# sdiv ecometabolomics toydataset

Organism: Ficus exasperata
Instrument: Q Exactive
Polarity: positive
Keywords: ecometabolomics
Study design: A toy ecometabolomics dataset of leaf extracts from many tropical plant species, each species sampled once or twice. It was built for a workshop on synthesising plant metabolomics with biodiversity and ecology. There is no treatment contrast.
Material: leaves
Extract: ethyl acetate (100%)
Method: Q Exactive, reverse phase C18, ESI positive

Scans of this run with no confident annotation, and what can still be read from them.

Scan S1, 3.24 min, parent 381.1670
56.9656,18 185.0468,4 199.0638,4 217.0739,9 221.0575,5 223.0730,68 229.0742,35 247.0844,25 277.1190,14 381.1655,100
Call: Ion formula probably C18H30KO6+. This ion alone may not settle the call.

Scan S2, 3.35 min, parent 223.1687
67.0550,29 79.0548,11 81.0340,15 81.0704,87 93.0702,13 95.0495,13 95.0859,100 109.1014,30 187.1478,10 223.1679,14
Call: The ion is C14H23O2+. This scan alone may not settle the call.
Annotated peaks: 223.1679 C14H23O2+ precursor; 187.1478 C14H19+ loss of 2 H2O; 109.1014 C8H13+; 95.0859 C7H11+; 95.0495 C6H7O+; 93.0702 C7H9+; 81.0704 C6H9+; 81.0340 C5H5O+; 79.0548 C6H7+; 67.0550 C5H7+

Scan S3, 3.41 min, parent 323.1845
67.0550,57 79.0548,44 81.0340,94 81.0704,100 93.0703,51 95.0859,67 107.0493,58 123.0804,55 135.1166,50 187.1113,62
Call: Ion C18H27O5+, likely [M+H]+ of C18H26O5; structure open.
Annotated peaks: 187.1113 C13H15O+; 135.1166 C10H15+; 123.0804 C8H11O+; 107.0493 C7H7O+; 95.0859 C7H11+; 93.0703 C7H9+; 81.0704 C6H9+; 81.0340 C5H5O+; 79.0548 C6H7+; 67.0550 C5H7+

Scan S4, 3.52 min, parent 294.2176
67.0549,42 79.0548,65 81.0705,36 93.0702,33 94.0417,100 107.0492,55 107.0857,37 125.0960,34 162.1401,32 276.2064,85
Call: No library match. Candidate ion formulas, none certain: C16H28N3O2+ (100% of fragment height). The first would be C16H27N3O2 as [M+H]+. If C16H28N3O2+: peaks explained: 276.2064 C16H26N3O+, 125.0960 C8H13O+, 107.0857 C8H11+, 107.0492 C7H7O+, 93.0702 C7H9+, 81.0705 C6H9+, 79.0548 C6H7+, 67.0549 C5H7+. Mass differences fit H2O to 276.2064.

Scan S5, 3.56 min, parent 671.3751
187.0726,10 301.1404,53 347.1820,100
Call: Ion formula probably C36H56NaO10+.
Annotated peaks: 301.1404 C16H22NaO4+; 187.0726 C10H12NaO2+

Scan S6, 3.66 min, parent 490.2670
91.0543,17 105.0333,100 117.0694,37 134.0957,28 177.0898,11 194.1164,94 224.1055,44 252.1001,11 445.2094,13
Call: Ion formula probably C29H36N3O4+.
Annotated peaks: 445.2094 C27H29N2O4+ loss of C2H7N; 194.1164 C11H16NO2+; 134.0957 C9H12N+; 117.0694 C9H9+; 105.0333 C7H5O+; 91.0543 C7H7+

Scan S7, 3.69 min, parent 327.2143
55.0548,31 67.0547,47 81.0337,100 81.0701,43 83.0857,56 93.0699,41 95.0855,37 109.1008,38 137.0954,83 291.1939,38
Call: Ion formula probably C18H31O5+. This ion alone may not settle the call.
Annotated peaks: 291.1939 C18H27O3+ loss of 2 H2O; 137.0954 C9H13O+; 109.1008 C8H13+; 95.0855 C7H11+; 93.0699 C7H9+; 83.0857 C6H11+; 81.0701 C6H9+; 81.0337 C5H5O+; 67.0547 C5H7+; 55.0548 C4H7+

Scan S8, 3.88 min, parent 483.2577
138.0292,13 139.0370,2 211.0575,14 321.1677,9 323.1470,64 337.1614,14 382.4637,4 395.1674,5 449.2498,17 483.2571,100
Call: Ion formula probably C29H36N2NaO3+. This ion alone may not settle the call.

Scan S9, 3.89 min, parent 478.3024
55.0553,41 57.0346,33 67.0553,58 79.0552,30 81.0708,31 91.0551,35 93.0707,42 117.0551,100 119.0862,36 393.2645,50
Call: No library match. Candidate ion formulas, none certain: C23H44NO9+ (96% of fragment height). Low-mass fragments fit 119.0862 C9H11+, 93.0707 C7H9+, 91.0551 C7H7+, 81.0708 C6H9+, 79.0552 C6H7+, 67.0553 C5H7+, 57.0346 C3H5O+, 55.0553 C4H7+. Possible markers: 91.0551 (benzyl or tropylium).

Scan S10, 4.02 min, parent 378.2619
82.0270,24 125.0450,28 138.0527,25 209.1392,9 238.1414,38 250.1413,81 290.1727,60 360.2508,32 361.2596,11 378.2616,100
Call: Ion formula probably C20H37NNaO4+. This ion alone may not settle the call.
Annotated peaks: 378.2616 C20H37NNaO4+ precursor; 360.2508 C20H35NNaO3+ loss of H2O; 290.1727 C15H25NNaO3+ loss of C5H12O; 250.1413 C12H21NNaO3+; 238.1414 C11H21NNaO3+; 138.0527 C5H9NNaO2+; 82.0270 C2H5NNaO+

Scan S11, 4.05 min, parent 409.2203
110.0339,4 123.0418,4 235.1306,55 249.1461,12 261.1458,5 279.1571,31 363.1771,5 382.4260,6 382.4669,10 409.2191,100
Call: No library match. Candidate ion formulas, none certain: C20H34NaO7+ (79% of fragment height).

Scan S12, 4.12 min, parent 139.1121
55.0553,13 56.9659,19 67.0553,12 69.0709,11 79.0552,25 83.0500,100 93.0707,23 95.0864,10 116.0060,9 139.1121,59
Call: Ion C9H15O+, likely [M+H]+ of C9H14O; structure open.
Chance of each structure for C9H14O [M+H]+: 2,4-Nonadienal, CCCCC=CC=CC=O: 25%; 2-pentylfuran, CCCCCc1ccco1: 9%; none of these: 66%
Annotated peaks: 139.1121 C9H15O+ precursor; 95.0864 C7H11+ loss of C2H4O; 93.0707 C7H9+ loss of C2H6O; 83.0500 C5H7O+ loss of C4H8; 79.0552 C6H7+ loss of C3H8O; 69.0709 C5H9+ loss of C4H6O; 67.0553 C5H7+ loss of C4H8O; 55.0553 C4H7+ loss of C5H8O

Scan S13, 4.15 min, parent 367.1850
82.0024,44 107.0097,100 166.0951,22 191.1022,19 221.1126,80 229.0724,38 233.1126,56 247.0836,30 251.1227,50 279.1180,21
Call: Ion formula probably C18H32KO5+. This ion alone may not settle the call.

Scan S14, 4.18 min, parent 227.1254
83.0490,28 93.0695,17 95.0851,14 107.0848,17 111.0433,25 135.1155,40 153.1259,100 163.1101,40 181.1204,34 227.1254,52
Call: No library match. Candidate ion formulas, none certain: C10H20NaO4+ (100% of fragment height). Mass differences fit CH2O2 to 181.1204, CH2O2 + H2O to 163.1101, C2H2O3 to 153.1259.

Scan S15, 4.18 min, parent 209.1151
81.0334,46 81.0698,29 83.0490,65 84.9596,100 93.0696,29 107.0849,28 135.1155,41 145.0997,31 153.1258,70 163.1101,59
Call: Ion formula probably C12H17O3+. This ion alone may not settle the call.
Annotated peaks: 145.0997 C11H13+ loss of CH2O2 + H2O; 135.1155 C10H15+ loss of C2H2O3; 107.0849 C8H11+; 93.0696 C7H9+; 83.0490 C5H7O+; 81.0698 C6H9+; 81.0334 C5H5O+

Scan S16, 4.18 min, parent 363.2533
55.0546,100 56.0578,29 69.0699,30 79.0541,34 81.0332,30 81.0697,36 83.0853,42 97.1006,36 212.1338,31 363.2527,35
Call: Ion formula probably C22H35O4+.
Annotated peaks: 363.2527 C22H35O4+ precursor; 97.1006 C7H13+; 83.0853 C6H11+; 81.0697 C6H9+; 81.0332 C5H5O+; 79.0541 C6H7+; 69.0699 C5H9+; 55.0546 C4H7+

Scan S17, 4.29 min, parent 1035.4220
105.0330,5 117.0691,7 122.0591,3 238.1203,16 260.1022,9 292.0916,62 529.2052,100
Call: The ion is C64H60N4NaO8+. Much of the strong signal is not assigned to this ion.

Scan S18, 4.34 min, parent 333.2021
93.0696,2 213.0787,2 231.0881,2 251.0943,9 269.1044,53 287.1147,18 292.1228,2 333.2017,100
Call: Ion formula probably C18H30NaO4+. This scan alone may not settle the call.

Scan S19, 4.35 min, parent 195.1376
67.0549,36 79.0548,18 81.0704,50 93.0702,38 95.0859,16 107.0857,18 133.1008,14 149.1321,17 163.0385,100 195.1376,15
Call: The ion is C12H19O2+.
Annotated peaks: 195.1376 C12H19O2+ precursor; 149.1321 C11H17+ loss of CH2O2; 133.1008 C10H13+ loss of C2H6O2; 107.0857 C8H11+ loss of C4H8O2; 95.0859 C7H11+; 93.0702 C7H9+; 81.0704 C6H9+; 79.0548 C6H7+; 67.0549 C5H7+

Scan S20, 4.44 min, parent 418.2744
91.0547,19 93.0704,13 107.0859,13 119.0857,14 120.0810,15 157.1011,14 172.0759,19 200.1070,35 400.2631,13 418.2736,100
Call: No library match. Candidate ion formulas, none certain: C28H36NO2+ (92% of fragment height). If C28H36NO2+: peaks explained: 400.2631 C28H34NO+, 200.1070 C13H14NO+, 172.0759 C11H10NO+, 157.1011 C12H13+, 120.0810 C8H10N+, 119.0857 C9H11+, 107.0859 C8H11+, 93.0704 C7H9+, 91.0547 C7H7+. Mass differences fit H2O to 400.2631.

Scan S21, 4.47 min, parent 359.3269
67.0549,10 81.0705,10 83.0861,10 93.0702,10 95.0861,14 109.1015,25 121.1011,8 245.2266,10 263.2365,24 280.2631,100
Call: Ion formula probably C20H43N2O3+. The call may need more than this one scan.
Annotated peaks: 280.2631 C18H34NO+ loss of C2H9NO2; 263.2365 C18H31O+ loss of C2H12N2O2; 245.2266 C18H29+; 121.1011 C9H13+; 109.1015 C8H13+; 95.0861 C7H11+; 93.0702 C7H9+; 83.0861 C6H11+; 81.0705 C6H9+; 67.0549 C5H7+

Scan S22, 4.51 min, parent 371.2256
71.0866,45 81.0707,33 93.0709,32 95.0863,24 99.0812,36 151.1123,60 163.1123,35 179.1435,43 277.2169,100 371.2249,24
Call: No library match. Candidate ion formulas, none certain: C20H35O4S+ (100% of fragment height). Low-mass fragments fit 95.0863 C7H11+, 93.0709 C7H9+, 81.0707 C6H9+, 71.0866 C5H11+.

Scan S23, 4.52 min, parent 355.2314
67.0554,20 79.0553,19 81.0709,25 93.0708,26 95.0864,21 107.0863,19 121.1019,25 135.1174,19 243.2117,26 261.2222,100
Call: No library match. Candidate ion formulas, none certain: C20H35O3S+ (100% of fragment height). Low-mass fragments fit 135.1174 C10H15+, 121.1019 C9H13+, 107.0863 C8H11+, 95.0864 C7H11+, 93.0708 C7H9+, 81.0709 C6H9+, 79.0553 C6H7+, 67.0554 C5H7+.

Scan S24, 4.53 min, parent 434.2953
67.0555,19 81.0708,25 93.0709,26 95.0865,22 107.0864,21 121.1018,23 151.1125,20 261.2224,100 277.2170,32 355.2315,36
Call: Ion formula probably C25H40NO5+. The call may need more than this one scan.
Annotated peaks: 277.2170 C18H29O2+; 261.2224 C18H29O+; 151.1125 C10H15O+; 121.1018 C9H13+; 107.0864 C8H11+; 95.0865 C7H11+; 93.0709 C7H9+; 81.0708 C6H9+; 67.0555 C5H7+

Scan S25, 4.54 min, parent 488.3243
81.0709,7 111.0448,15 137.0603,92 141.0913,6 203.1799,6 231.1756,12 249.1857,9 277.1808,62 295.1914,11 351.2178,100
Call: Ion formula probably C25H46NO8+. This scan alone may not settle the call. Much of the strong signal is not assigned to this ion.

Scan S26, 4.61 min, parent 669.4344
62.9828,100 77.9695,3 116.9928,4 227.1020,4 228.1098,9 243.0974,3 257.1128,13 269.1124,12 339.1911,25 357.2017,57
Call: Ion formula probably C40H61O8+. This ion alone may not settle the call. Much of the strong signal is not assigned to this ion.

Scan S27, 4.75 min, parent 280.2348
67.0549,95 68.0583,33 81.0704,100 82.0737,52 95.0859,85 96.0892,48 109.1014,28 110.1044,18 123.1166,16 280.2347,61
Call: The ion is C18H31O2+. Class: Fatty Acyls. What was isolated is the M+1 isotope of that ion.

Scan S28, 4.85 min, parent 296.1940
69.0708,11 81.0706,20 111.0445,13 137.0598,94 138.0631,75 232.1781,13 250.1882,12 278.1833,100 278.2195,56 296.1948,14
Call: Ion formula probably C17H27O4+. What was isolated is the M+1 isotope of that ion.

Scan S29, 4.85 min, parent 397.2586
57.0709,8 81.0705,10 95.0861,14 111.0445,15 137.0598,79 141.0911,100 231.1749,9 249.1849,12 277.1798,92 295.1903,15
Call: Ion C22H37O6+, likely [M+H]+ of C22H36O6; structure open.
Annotated peaks: 295.1903 C17H27O4+; 277.1798 C17H25O3+; 249.1849 C16H25O2+; 231.1749 C16H23O+; 141.0911 C8H13O2+; 137.0598 C8H9O2+; 111.0445 C6H7O2+; 95.0861 C7H11+; 81.0705 C6H9+; 57.0709 C4H9+

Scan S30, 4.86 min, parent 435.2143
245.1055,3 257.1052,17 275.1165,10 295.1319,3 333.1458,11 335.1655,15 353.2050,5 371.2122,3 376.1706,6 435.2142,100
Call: Ion C22H36KO6+, likely [M+K]+ of C22H36O6; structure open. This ion alone may not settle the call.
Annotated peaks: 435.2142 C22H36KO6+ precursor; 335.1655 C17H28KO4+; 333.1458 C17H26KO4+; 295.1319 C14H24KO4+; 257.1052 C12H17O6+

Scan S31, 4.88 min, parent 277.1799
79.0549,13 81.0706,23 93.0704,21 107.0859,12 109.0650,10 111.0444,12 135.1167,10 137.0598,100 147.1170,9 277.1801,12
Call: The ion is C17H25O3+. This scan alone may not settle the call.
Annotated peaks: 277.1801 C17H25O3+ precursor; 147.1170 C11H15+; 137.0598 C8H9O2+; 135.1167 C10H15+; 111.0444 C6H7O2+; 109.0650 C7H9O+; 107.0859 C8H11+; 93.0704 C7H9+; 81.0706 C6H9+; 79.0549 C6H7+

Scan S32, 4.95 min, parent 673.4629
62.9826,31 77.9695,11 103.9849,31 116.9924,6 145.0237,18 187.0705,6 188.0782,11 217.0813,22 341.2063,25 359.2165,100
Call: Ion formula probably C40H65O8+. This ion alone may not settle the call. Much of the strong signal is not assigned to this ion.

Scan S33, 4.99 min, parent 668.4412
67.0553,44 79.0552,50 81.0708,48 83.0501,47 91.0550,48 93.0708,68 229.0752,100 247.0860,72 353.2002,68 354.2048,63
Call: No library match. No formula scored well. Low-mass fragments fit 93.0708 C7H9+, 91.0550 C7H7+, 81.0708 C6H9+, 79.0552 C6H7+, 67.0553 C5H7+. Possible markers: 91.0550 (benzyl or tropylium).

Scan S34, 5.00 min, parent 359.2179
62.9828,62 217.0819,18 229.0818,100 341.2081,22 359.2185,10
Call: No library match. Candidate ion formulas, none certain: C20H32NaO4+ (87% of fragment height). Mass differences fit H2O to 341.2081.
